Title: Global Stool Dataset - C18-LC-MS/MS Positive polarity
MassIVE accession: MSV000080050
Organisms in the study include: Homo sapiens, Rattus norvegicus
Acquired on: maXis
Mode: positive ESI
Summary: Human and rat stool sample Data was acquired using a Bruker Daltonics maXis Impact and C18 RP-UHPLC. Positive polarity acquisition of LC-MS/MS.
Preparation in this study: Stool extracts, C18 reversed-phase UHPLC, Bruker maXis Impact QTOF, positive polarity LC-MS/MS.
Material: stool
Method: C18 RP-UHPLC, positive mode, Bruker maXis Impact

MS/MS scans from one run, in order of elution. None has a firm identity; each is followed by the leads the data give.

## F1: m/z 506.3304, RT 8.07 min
132.102 999 C6H14NO2+
150.057 388
211.150 246
237.163 251 C18H21+
319.241 243
337.252 540 C24H33O+
338.260 263
339.265 204
355.262 273 C24H35O2+
486.354 290
Call: Tentative composition C29H48NO4S+. This ion alone may not settle the call.

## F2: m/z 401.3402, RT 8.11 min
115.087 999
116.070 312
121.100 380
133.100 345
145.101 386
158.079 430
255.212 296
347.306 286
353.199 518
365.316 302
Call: Tentative composition C27H45O2+. This scan alone may not settle the call. Much of the strong signal is not assigned to this ion.

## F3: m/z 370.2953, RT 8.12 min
109.101 174 C8H13+
121.102 192 C9H13+
144.101 536 C7H14NO2+
159.118 254 C12H15+
191.178 319 C14H23+
209.186 183
213.161 225
311.221 333 C18H31O4+ (loss of C3H9N)
355.264 239
370.295 999 C21H40NO4+ precursor
Call: Tentative composition C21H40NO4+.

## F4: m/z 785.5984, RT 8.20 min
161.132 105 C12H17+
175.148 102 C13H19+
195.138 119 C12H19O2+
215.179 108 C16H23+
247.169 102 C16H23O2+
275.201 157 C18H27O2+
339.268 207 C24H35O+
357.284 999
358.284 953
359.285 151
Call: Composition C48H81O8+; not identified further.

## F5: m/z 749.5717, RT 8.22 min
161.132 97 C12H17+
189.161 84
195.138 164 C12H19O2+
201.161 93
203.178 105 C15H23+
215.177 99 C16H23+
243.213 72
339.268 119 C24H35O+
357.278 999 C24H37O2+
358.283 244
Call: Tentative composition C48H77O6+.

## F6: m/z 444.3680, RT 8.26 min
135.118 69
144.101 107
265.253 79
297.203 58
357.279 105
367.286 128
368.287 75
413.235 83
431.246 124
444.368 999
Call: Tentative composition C25H50NO5+.

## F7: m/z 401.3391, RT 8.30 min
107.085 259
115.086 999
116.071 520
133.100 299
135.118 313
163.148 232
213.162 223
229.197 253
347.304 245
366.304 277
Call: Tentative composition C27H45O2+. This scan alone may not settle the call.

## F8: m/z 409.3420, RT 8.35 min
129.101 490 C6H13N2O+
130.086 999 C6H12NO2+
131.089 92
133.098 99 C5H13N2O2+
135.116 128 C10H15+
147.113 627 C6H15N2O2+
161.133 130 C12H17+
215.177 93 C16H23+
357.279 273
409.341 533 C24H45N2O3+ precursor
Call: C24H45N2O3+; most likely C24H44N2O3 as [M+H]+. No structure assigned. Likely class: Carboxylic acids and derivatives.

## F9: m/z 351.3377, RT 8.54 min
109.101 61 C8H13+
123.115 57
161.130 55
254.152 50
334.310 999 C22H40NO+ (loss of NH3)
335.313 192
336.314 93
351.339 192 C22H43N2O+ precursor
Call: A weak lead: FA 18:2 amide of putrescine, C22H42N2O, [M+H]+.

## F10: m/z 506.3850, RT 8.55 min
132.102 999 C6H14NO2+
175.147 282 C13H19+
201.165 203 C15H21+
214.144 230 C11H20NO3+
215.181 227 C16H23+
321.258 335
339.268 650
340.272 208
470.363 955 C30H48NO3+ (loss of 2 H2O)
471.366 394
Call: [M+H]+ of C30H51NO5; probably leucinodeoxycholic acid, CC(C)CC(NC(=O)CCC(C)C1CCC2C3CCC4CC(O)CCC4(C)C3CC(O)C12C)C(=O)O or a near isomer.
Possible structures for C30H51NO5 [M+H]+ (probability): leucinodeoxycholic acid, CC(C)CC(NC(=O)CCC(C)C1CCC2C3CCC4CC(O)CCC4(C)C3CC(O)C12C)C(=O)O: 0.72; Ile-DCA, CCC(C)C(NC(=O)CCC(C)C1CCC2C3CCC4CC(O)CCC4(C)C3CC(O)C12C)C(=O)O: 0.03; other: 0.25

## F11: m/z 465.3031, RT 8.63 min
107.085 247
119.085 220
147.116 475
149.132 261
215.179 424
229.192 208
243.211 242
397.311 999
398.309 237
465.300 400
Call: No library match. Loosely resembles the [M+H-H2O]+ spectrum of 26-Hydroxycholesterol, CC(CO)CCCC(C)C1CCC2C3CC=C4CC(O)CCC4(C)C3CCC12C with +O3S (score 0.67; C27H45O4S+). No formula scored well. Fragments with one fitting formula: 149.132 C11H17+, 119.085 C9H11+.

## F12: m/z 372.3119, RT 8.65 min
133.098 105
144.103 219 C7H14NO2+
145.100 105 C11H13+
171.118 99 C13H15+
211.207 187 C14H27O+
213.165 91
227.179 99
313.237 212 C18H33O4+ (loss of C3H9N)
355.264 242
372.310 999 C21H42NO4+ precursor
Call: Composition C21H42NO4+; not identified further. This scan alone may not settle the call.

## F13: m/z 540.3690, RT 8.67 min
120.081 457 C8H10N+
166.087 999 C9H12NO2+
167.089 117
175.147 105 C13H19+
201.163 131 C15H21+
248.128 121 C14H18NO3+
321.258 176 C24H33+
339.268 283 C24H35O+
504.347 341 C33H46NO3+ (loss of 2 H2O)
505.351 146
Call: Tentatively Phe-DCA, CC(CCC(=O)NC(Cc1ccccc1)C(=O)O)C1CCC2C3CCC4CC(O)CCC4(C)C3CC(O)C12C (C33H49NO5, [M+H]+). Likely class: Steroids and steroid derivatives.
Possible structures for C33H49NO5 [M+H]+ (probability): Phe-DCA, CC(CCC(=O)NC(Cc1ccccc1)C(=O)O)C1CCC2C3CCC4CC(O)CCC4(C)C3CC(O)C12C: 0.65; Phenylalanine conjugated chenodeoxycholic acid, CC(CCC(=O)NC(Cc1ccccc1)C(=O)O)C1CCC2C3C(O)CC4CC(O)CCC4(C)C3CCC12C: 0.04; other: 0.31

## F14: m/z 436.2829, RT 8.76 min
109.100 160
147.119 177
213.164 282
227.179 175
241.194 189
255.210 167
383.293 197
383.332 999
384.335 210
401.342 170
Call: Tentative composition C21H43NO6P+. This scan alone may not settle the call. Much of the strong signal is not assigned to this ion.

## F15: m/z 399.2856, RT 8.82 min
133.099 331
145.059 410
145.101 333 C11H13+
147.116 386 C11H15+
159.118 365 C12H15+
173.132 324 C13H17+
227.180 349 C17H23+
255.211 470 C19H27+
283.237 462
383.331 999
Call: Tentative composition C26H39O3+. This scan alone may not settle the call.

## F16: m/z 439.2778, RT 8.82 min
213.165 303 C16H21+
215.178 169
299.258 177 C18H35O3+
337.253 260
352.249 464 C20H34NO4+ (loss of CH6NNaO2)
353.247 186
383.331 793
384.336 273
421.269 234 C21H38N2NaO5+ (loss of H2O)
439.278 999 C21H40N2NaO6+ precursor
Call: C21H40N2NaO6+; most likely C21H40N2O6 as [M+Na]+. No structure assigned. This ion alone may not settle the call.

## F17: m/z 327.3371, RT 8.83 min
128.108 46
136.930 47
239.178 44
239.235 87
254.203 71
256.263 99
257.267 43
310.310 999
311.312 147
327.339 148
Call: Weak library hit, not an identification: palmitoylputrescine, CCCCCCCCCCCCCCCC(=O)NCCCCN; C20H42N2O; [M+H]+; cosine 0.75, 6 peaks. Tentative formulas, best first: C20H43N2O+, score 0.85. If right, neutral C20H42N2O, [M+H]+. Assuming C20H43N2O+: fragment formulas: 310.310 C20H40NO+, 256.263 C16H34NO+, 239.235 C16H31O+, 128.108 C7H14NO+. Mass differences fit NH3 to 310.310.

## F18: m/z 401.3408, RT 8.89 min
120.066 999
145.102 544 C11H13+
147.115 597
150.058 602
159.116 774 C12H15+
171.115 575 C13H15+
253.193 497
383.331 989 C27H43O+ (loss of H2O)
384.333 509
399.330 712
Call: Composition C27H45O2+; not identified further. Likely class: Steroids and steroid derivatives.
Possible structures (probability): alfacalcidol, C=C1C(=CC=C2CCCC3(C)C2CCC3C(C)CCCC(C)C)CC(O)CC1O as [M+H]+: 0.21; 5beta-cholestane-3alpha,7alpha,12alpha,26-tetrol, CC(CO)CCCC(C)C1CCC2C3C(O)CC4CC(O)CCC4(C)C3CC(O)C12C as [M+H-2H2O]+: 0.05; other: 0.74

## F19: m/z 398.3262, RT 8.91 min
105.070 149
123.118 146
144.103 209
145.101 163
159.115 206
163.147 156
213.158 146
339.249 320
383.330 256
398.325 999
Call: Tentative composition C23H44NO4+. This scan alone may not settle the call.

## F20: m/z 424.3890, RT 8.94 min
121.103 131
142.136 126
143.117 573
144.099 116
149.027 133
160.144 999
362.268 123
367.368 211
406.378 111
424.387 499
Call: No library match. Tentative formulas, best first: C25H50N3O2+, score 0.28. Mass differences fit H2O to 406.378. Fragments with one fitting formula: 160.144 C7H18N3O+.

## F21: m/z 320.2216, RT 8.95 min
103.053 96 C8H7+
120.080 999 C8H10N+ phenylalanine immonium
120.104 73
121.085 123
131.050 79 C9H7O+
149.059 56 C9H9O2+ (piece *C(Cc1ccccc1)C(=O)O)
159.115 64 C12H15+
166.086 450 C9H12NO2+ (piece *NC(Cc1ccccc1)C(=O)O)
167.089 127
175.150 54
Call: [M+H]+ of C19H29NO3, probably Phe-C10:0, CCCCCCCCCC(=O)NC(Cc1ccccc1)C(=O)O. Likely class: Carboxylic acids and derivatives.
Possible structures for C19H29NO3 [M+H]+ (probability): Phe-C10:0, CCCCCCCCCC(=O)NC(Cc1ccccc1)C(=O)O: 0.72; other: 0.28

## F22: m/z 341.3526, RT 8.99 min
95.085 143 C7H11+
109.100 118 C8H13+
159.151 170
221.223 96
239.238 153 C16H31O+
256.263 344 C16H34NO+ (loss of C5H11N)
285.297 106
324.325 999 C21H42NO+ (loss of NH3)
325.328 113
341.353 927 C21H45N2O+ precursor
Call: C21H45N2O+; most likely C21H44N2O as [M+H]+. No structure assigned.

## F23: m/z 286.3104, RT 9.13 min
119.084 61
133.100 52
136.931 131
143.083 50
172.953 100
192.022 50
192.956 77
201.056 71
268.300 999 C18H38N+ (loss of H2O)
269.300 200
Call: A weak lead: SPB 18:0;O, C18H39NO, [M+H]+.

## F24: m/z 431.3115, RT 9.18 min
106.049 313 C3H8NO3+
116.035 123 C4H6NO3+
135.117 88 C10H15+
145.061 999 C5H9N2O3+
146.063 122
163.070 250 C5H11N2O4+
233.226 158 C17H29+
251.237 157 C17H31O+
280.263 367 C18H34NO+
326.269 125 C19H36NO3+
Call: Tentatively N-3-hydroxy-13-methyl-hexadecanoyl glycyl-serine, CC(C)CCCCCCCCCCCC(O)CC(=O)NCC(=O)NC(CO)C(=O)O or a related isomer (C22H42N2O6, [M+H]+).
Possible structures for C22H42N2O6 [M+H]+ (probability): N-3-hydroxy-13-methyl-hexadecanoyl glycyl-serine, CC(C)CCCCCCCCCCCC(O)CC(=O)NCC(=O)NC(CO)C(=O)O: 0.62; CCCCCCCCCCCCCCC(O)CC(=O)NCC(=O)NC(CO)C(=O)O (in silico): 0.04; other: 0.34

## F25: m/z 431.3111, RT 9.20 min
106.050 502 C3H8NO3+
116.034 237 C4H6NO3+
145.061 999 C5H9N2O3+
163.072 251 C5H11N2O4+
233.226 218 C17H29+
251.237 322 C17H31O+
280.263 476 C18H34NO+
281.262 107
298.273 171 C18H36NO2+
326.268 164 C19H36NO3+
Call: Tentatively N-3-hydroxy-13-methyl-hexadecanoyl glycyl-serine, CC(C)CCCCCCCCCCCC(O)CC(=O)NCC(=O)NC(CO)C(=O)O or a related isomer (C22H42N2O6, [M+H]+). Likely class: Carboxylic acids and derivatives.
Possible structures for C22H42N2O6 [M+H]+ (probability): N-3-hydroxy-13-methyl-hexadecanoyl glycyl-serine, CC(C)CCCCCCCCCCCC(O)CC(=O)NCC(=O)NC(CO)C(=O)O: 0.64; CCCCCCCCCCCCCCC(O)CC(=O)NCC(=O)NC(CO)C(=O)O (in silico): 0.04; other: 0.32

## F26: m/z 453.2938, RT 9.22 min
128.032 94 C3H7NNaO3+
181.029 48
283.283 45
313.274 379 C19H37O3+
314.276 91
348.248 71 C19H35NNaO3+
366.261 375
367.264 60
435.283 91 C22H40N2NaO5+ (loss of H2O)
453.292 999 C22H42N2NaO6+ precursor
Call: Tentatively N-3-hydroxy-13-methyl-hexadecanoyl glycyl-serine, CC(C)CCCCCCCCCCCC(O)CC(=O)NCC(=O)NC(CO)C(=O)O or a related isomer (C22H42N2O6, [M+Na]+). Likely class: Carboxylic acids and derivatives. This ion alone may not settle the call.

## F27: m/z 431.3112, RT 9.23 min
106.050 415 C3H8NO3+
116.034 184 C4H6NO3+
145.061 999 C5H9N2O3+
163.071 189 C5H11N2O4+
233.226 164 C17H29+
251.235 234 C17H31O+
280.263 326 C18H34NO+
298.272 147 C18H36NO2+
326.267 128 C19H36NO3+
395.289 115 C22H39N2O4+ (loss of 2 H2O)
Call: Tentatively N-3-hydroxy-13-methyl-hexadecanoyl glycyl-serine, CC(C)CCCCCCCCCCCC(O)CC(=O)NCC(=O)NC(CO)C(=O)O or a related isomer (C22H42N2O6, [M+H]+). Likely class: Carboxylic acids and derivatives.
Possible structures for C22H42N2O6 [M+H]+ (probability): N-3-hydroxy-13-methyl-hexadecanoyl glycyl-serine, CC(C)CCCCCCCCCCCC(O)CC(=O)NCC(=O)NC(CO)C(=O)O: 0.64; CCCCCCCCCCCCCCC(O)CC(=O)NCC(=O)NC(CO)C(=O)O (in silico): 0.04; other: 0.32

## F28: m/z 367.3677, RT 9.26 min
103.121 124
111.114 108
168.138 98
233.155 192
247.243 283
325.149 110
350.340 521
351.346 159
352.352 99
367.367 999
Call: Tentative composition C23H47N2O+. This scan alone may not settle the call.

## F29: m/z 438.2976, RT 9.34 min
121.100 65 C9H13+
140.069 68
159.076 109
266.283 999 C18H36N+
267.288 199
284.294 258 C18H38NO+
285.292 95
364.256 104
420.292 71
438.294 110 C21H45NO6P+ precursor
Call: A weak lead: LPE O-16:1, C21H44NO6P, [M+H]+. This scan alone may not settle the call.

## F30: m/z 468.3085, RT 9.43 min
123.045 143 C7H7O2+
136.076 540 C8H10NO+
137.081 172
165.054 439 C9H9O3+
182.086 246
183.084 285
296.296 150 C19H38NO+
297.295 151
327.287 999 C20H39O3+
328.297 172
Call: Composition C22H47NO7P+; not identified further. Likely class: Glycerophospholipids. This scan alone may not settle the call.

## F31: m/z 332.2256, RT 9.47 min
104.052 457 C4H10NS+
121.076 144
133.033 786 C5H9O2S+
135.116 139 C10H15+
150.057 999 C5H12NO2S+
151.061 144
166.082 144
181.162 143
203.061 133
284.218 415
Call: [M+H]+ of C17H33NO3S; probably Met-C12:0, CCCCCCCCCCCC(=O)NC(CCSC)C(=O)O or a near isomer.
Possible structures for C17H33NO3S [M+H]+ (probability): Met-C12:0, CCCCCCCCCCCC(=O)NC(CCSC)C(=O)O: 0.47; other: 0.53

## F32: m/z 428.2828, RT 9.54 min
102.053 140
109.102 165 C8H13+
120.083 144 C5H14NS+
149.026 493 C5H9O3S+
160.144 157
166.052 500 C5H12NO3S+
166.087 212 C9H12NO2+
318.275 450
364.285 999
365.286 502
Call: C23H42NO4S+; most likely C23H41NO4S as [M+H]+. No structure assigned. This scan alone may not settle the call.

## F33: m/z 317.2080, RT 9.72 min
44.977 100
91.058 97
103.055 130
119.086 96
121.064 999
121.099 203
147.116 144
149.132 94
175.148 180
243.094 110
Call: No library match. Tentative formulas, best first: C15H29N2O5+, score 0.12. Fragments with one fitting formula: 119.086 C9H11+.

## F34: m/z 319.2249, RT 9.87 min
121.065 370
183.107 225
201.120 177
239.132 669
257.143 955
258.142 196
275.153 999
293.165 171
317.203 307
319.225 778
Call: Composition C18H32NaO3+; not identified further. This ion alone may not settle the call. Much of the strong signal is not assigned to this ion.
